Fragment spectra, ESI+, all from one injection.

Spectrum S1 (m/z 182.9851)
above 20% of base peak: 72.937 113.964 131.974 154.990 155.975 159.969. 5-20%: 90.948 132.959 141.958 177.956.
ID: Likely inorganic or metal-containing ion. (p = 0.80). It comes off at 0.1 min.

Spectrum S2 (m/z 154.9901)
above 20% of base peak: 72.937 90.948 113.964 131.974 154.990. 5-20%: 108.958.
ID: Likely inorganic or metal-containing ion. (p = 0.80). It comes off at 0.1 min.

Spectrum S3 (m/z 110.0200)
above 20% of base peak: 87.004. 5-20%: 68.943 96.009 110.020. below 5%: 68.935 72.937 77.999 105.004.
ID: Likely magnesium adduct ion: MgC2H4N3O+. (p = 0.92). It comes off at 0.1 min.

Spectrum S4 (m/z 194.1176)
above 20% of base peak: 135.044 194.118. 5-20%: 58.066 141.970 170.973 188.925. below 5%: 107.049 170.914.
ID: [M]+ of C11H16NO2; best candidate, uncertain: (4-carboxyphenyl)methyl-trimethylazanium, C[N+](C)(C)Cc1ccc(C(=O)O)cc1. (p = 0.66). It comes off at 0.1 min.
Possible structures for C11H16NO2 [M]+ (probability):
(4-carboxyphenyl)methyl-trimethylazanium, C[N+](C)(C)Cc1ccc(C(=O)O)cc1, p=66%
(3-carboxyphenyl)methyl-trimethylazanium, C[N+](C)(C)Cc1cccc(C(=O)O)c1, p=3%
not listed, p=31%
Assigned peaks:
58.066 C3H8N+ (loss of C8H8O2)
107.049 C7H7O+ (loss of C4H9NO)
135.044 C8H7O2+ (loss of C3H9N)
194.118 precursor

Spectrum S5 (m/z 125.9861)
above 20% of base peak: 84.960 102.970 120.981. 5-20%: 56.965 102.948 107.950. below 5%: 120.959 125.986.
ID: Likely inorganic or metal-containing ion. (p = 0.80). It comes off at 0.2 min.

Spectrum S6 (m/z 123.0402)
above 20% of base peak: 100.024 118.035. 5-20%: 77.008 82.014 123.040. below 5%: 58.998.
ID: Likely magnesium adduct ion: MgC4H7N2O+. (p = 0.89). It comes off at 0.2 min.

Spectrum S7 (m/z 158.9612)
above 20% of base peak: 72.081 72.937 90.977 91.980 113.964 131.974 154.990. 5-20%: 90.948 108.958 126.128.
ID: Likely inorganic or metal-containing ion. This scan alone may not settle the call. (p = 0.78). It comes off at 0.2 min.

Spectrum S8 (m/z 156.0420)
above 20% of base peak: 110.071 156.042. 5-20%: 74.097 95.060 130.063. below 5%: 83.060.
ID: No confident formula. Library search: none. It comes off at 0.3 min.

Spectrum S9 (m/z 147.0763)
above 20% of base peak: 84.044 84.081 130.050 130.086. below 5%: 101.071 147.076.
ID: Composition C5H11N2O3+; not identified further. It comes off at 0.3 min.

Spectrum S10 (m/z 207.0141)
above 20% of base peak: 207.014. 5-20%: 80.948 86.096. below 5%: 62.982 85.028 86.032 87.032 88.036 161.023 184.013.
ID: Composition C5H9KN2NaO3+; not identified further. Another ion of the same compound would help confirm this. It comes off at 0.3 min.

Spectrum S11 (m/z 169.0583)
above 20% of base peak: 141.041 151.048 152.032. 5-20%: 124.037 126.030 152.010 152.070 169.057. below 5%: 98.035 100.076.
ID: Likely Glutamine, NC(=O)CCC(N)C(=O)O (C5H10N2O3, [M+Na]+). Likely class: Carboxylic acids and derivatives. (p = 0.83). It comes off at 0.3 min.
Possible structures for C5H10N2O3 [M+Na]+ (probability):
Glutamine, NC(=O)CCC(N)C(=O)O, p=83%
not listed, p=17%
Assigned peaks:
100.076 C5H10NO+ (loss of NNaO2)
124.037 C4H7NNaO2+ (loss of CH3NO)
151.048 C5H8N2NaO2+ (loss of H2O)
152.032 C5H7NNaO3+ (loss of NH3)
169.057 precursor

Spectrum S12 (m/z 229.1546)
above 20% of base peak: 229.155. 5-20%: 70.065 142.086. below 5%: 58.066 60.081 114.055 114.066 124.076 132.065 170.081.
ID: Likely Tmap, CC(C(=O)N1CCCC1C(=O)[O-])[N+](C)(C)C (C11H21N2O3, [M]+). Likely class: Carboxylic acids and derivatives. (p = 0.70). It comes off at 0.3 min.
Possible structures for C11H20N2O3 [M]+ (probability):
Tmap, CC(C(=O)N1CCCC1C(=O)[O-])[N+](C)(C)C, p=70%
not listed, p=30%
Assigned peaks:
58.066 C3H8N+ (loss of C8H13NO3)
60.081 C3H10N+ protonated trimethylamine
70.065 C4H8N+ pyrrolinium (proline/pyrrolidine immonium)
114.055 C5H8NO2+ (loss of C6H13NO)
124.076 C7H10NO+ (loss of C4H11NO2)
132.065 C5H10NO3+ (loss of C6H11N)
142.086 C7H12NO2+ (loss of C4H9NO)
170.081 C8H12NO3+ (loss of C3H9N)
229.155 precursor

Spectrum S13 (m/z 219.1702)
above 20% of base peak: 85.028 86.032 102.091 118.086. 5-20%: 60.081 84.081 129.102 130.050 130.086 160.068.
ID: Ion formula probably C10H23N2O3+. The call may need more than this one scan. (p = 0.80). It comes off at 0.4 min.
Possible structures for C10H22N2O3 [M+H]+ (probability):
CCC(O)CNCCCCC(N)C(=O)O (in silico), p=4%
6-amino-2-(4-hydroxybutylamino)hexanoic acid, NCCCCC(NCCCCO)C(=O)O, p=3%
6-amino-2-(2-hydroxybutylamino)hexanoic acid, CCC(O)CNC(CCCCN)C(=O)O, p=3%
not listed, p=90%
Assigned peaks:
60.081 C3H10N+ (loss of C7H13NO3)
84.081 C5H10N+ (loss of C5H13NO3)
85.028 C4H5O2+ (loss of C6H18N2O)
102.091 C5H12NO+ (loss of C5H11NO2)
118.086 C5H12NO2+ (loss of C5H11NO)
129.102 C6H13N2O+ (loss of C4H10O2)
130.086 C6H12NO2+ (loss of C4H11NO)

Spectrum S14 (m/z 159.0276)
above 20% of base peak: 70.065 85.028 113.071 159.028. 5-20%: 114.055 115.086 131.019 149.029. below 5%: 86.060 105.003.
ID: Losses from the precursor: C2H2O3 to 85.028. By mass alone: 85.028 C4H5O2+. No confident formula. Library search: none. It comes off at 0.4 min.

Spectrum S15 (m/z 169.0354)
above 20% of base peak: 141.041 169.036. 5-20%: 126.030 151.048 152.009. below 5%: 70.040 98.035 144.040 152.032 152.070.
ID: Likely Uric acid, O=c1[nH]c(=O)c2[nH]c(O)nc2[nH]1 (C5H4N4O3, [M+H]+). Likely class: Imidazopyrimidines. (p = 0.87). It comes off at 0.4 min.
Possible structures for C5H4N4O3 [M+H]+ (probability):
Uric acid, O=c1[nH]c(=O)c2[nH]c(O)nc2[nH]1, p=87%
2,4-dihydro-1H-pyrazolo[4,3-d]pyrimidine-3,5,7-trione, O=c1[nH]c(=O)c2[nH][nH]c(=O)c2[nH]1, p=4%
not listed, p=9%
Assigned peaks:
98.035 C3H4N3O+ (loss of C2HNO2)
126.030 C4H4N3O2+ (loss of HNCO)
141.041 C4H5N4O2+ (loss of CO)
169.036 precursor

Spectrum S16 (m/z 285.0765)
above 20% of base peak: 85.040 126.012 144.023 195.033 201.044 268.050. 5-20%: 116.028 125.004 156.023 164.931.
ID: Ion formula probably C9H13N6O3S+. (p = 0.63). It comes off at 0.4 min.
Assigned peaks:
85.040 C3H5N2O+
116.028 C3H6N3S+ (loss of C6H7N3O3)
125.004 C4H3N3S+•
126.012 C4H4N3S+ (loss of C5H9N3O3)
144.023 C4H6N3OS+ (loss of C5H7N3O2)
156.023 C5H6N3OS+ (loss of C4H7N3O2)
195.033 C7H7N4OS+ (loss of C2H6N2O2)
201.044 C6H9N4O2S+ (loss of C3H4N2O)
268.050 C9H10N5O3S+ (loss of NH3)

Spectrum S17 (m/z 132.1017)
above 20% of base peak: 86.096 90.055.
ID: Tentatively Leucine, CC(C)CC(N)C(=O)O or a related isomer (C6H13NO2, [M+H]+). Likely class: Carboxylic acids and derivatives. (p = 0.55). It comes off at 0.4 min.
Possible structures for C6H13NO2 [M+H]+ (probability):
Leucine, CC(C)CC(N)C(=O)O, p=55%
Isoleucine, CCC(C)C(N)C(=O)O, p=6%
not listed, p=39%
Assigned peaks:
86.096 C5H12N+ (loss of CH2O2)
90.055 C3H8NO2+ (loss of C3H6)

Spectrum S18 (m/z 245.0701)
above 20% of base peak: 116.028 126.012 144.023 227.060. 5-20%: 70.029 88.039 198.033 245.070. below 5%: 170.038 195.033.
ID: [M+H]+ of C8H12N4O3S; best candidate, uncertain: CON=C(C(=O)NCCO)c1csc(N)n1. (p = 0.56). It comes off at 0.4 min.
Possible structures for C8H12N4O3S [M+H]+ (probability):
CON=C(C(=O)NCCO)c1csc(N)n1, p=56%
not listed, p=44%
Assigned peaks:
70.029 C3H4NO+ (loss of C5H9N3O2S)
88.039 C3H6NO2+ (loss of C5H7N3OS)
116.028 C3H6N3S+ (loss of C5H7NO3)
126.012 C4H4N3S+ (loss of C4H9NO3)
144.023 C4H6N3OS+ (loss of C4H7NO2)
195.033 C7H7N4OS+ (loss of CH6O2)
198.033 C7H8N3O2S+ (loss of CH5NO)
227.060 C8H11N4O2S+ (loss of H2O)
245.070 precursor

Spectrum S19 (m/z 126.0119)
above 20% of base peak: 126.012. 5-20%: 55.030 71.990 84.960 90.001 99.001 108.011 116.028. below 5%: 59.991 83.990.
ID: Losses from the precursor: HCN to 99.001. No confident formula. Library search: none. It comes off at 0.4 min.

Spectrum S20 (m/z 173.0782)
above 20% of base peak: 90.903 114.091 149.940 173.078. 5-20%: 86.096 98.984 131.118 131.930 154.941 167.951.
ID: No confident formula. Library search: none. It comes off at 0.5 min.

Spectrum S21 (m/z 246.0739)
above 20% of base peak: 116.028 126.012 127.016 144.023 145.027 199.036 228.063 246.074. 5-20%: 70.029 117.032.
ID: Losses from the precursor: H2O to 228.063. By mass alone: 70.029 C3H4NO+. No confident formula. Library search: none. It comes off at 0.5 min.

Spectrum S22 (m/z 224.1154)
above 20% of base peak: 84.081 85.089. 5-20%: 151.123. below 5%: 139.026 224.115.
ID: By mass alone: 151.123 C9H15N2+, 84.081 C5H10N+. Candidate ion formulas, none certain: C12H15N3Na+ (score 0.10, explains 100%). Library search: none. It comes off at 0.5 min.

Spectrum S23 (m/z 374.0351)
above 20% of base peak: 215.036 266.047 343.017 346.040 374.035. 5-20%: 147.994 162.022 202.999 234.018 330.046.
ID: Losses from the precursor: CO to 346.040, CO2 to 330.046. No confident formula. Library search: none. It comes off at 0.5 min.

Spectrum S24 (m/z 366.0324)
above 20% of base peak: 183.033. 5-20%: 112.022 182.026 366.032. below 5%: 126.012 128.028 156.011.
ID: Ion C13H12N5O4S2+, likely [M+H]+ of C13H11N5O4S2; structure open. Likely class: Lactams. (p = 0.81). It comes off at 0.6 min.
Assigned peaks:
112.022 C5H6NS+
128.028 C4H6N3S+
156.011 C6H6NO2S+
182.026 C6H6N4OS+•
183.033 C6H7N4OS+ (loss of C7H5NO3S)
366.032 precursor

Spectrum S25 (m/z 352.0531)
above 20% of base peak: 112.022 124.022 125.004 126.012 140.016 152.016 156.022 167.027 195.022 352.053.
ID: No confident formula. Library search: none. It comes off at 0.6 min.

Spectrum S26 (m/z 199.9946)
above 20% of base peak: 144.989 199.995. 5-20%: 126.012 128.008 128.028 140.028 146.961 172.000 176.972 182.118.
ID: Ion formula probably C6H6N3OS2+. May be an in-source fragment. It comes off at 0.6 min.

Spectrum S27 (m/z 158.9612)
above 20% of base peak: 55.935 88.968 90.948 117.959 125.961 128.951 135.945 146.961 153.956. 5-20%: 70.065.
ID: Likely inorganic or metal-containing ion. (p = 0.80). It comes off at 0.6 min.

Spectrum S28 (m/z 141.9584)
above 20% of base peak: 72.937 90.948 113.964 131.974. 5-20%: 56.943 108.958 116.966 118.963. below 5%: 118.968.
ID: Likely inorganic or metal-containing ion. (p = 0.80). It comes off at 0.7 min.

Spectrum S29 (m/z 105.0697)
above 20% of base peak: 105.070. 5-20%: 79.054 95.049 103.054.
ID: Composition C8H9+; not identified further. It comes off at 0.7 min.

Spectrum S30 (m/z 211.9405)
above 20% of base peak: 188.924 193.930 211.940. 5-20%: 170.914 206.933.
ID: Likely inorganic or metal-containing ion. (p = 0.80). It comes off at 0.8 min.

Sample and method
Sample origin: Homo sapiens
Mass spectrometer: Q Exactive
Preparation in this study: Positive mode LC-MS/MS on Q Exactive with C8, C18 or polar C18 columns.
Method: positive mode, C18 column, Q Exactive
Title: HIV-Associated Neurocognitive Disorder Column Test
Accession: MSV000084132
